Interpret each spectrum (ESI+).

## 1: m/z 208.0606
86.0958:8 87.0414:33 98.9810:7 103.0418:10 120.0440:7[C7H6NO+ (loss of C3H4O3)] 146.0608:100[C9H8NO+ (loss of CH2O3)] 146.1774:5 147.0667:7 148.0418:7 148.0814:7 158.0536:12 163.0970:20 171.0016:10 191.0895:7 204.0553:8
Assignment: Ion formula probably C10H10NO4+. Elutes at 57 s.
Chance of each structure for C10H9NO4 [M+H]+: 0.34 4-(2-aminophenyl)-2,4-dioxobutanoic acid, Nc1ccccc1C(=O)CC(=O)C(=O)O | 0.66 something else

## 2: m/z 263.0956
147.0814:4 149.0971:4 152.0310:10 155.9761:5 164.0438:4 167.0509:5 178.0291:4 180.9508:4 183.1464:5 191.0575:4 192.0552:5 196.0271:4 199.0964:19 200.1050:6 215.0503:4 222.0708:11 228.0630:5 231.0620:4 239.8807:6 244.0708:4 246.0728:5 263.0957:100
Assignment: Ion formula C12H15N4OS+; adduct and structure open. A better scan would help confirm this. Elutes at 54 s.

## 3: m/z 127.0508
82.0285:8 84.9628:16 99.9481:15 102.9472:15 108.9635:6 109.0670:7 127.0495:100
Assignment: Ion formula probably C5H7N2O2+. A better scan would help confirm this. Elutes at 43 s.

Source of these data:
Source: Homo sapiens
Acquired on: maXis impact HD
This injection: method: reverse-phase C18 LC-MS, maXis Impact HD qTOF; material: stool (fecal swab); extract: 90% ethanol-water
Project: American Gut Phase 1 - Metabolomics
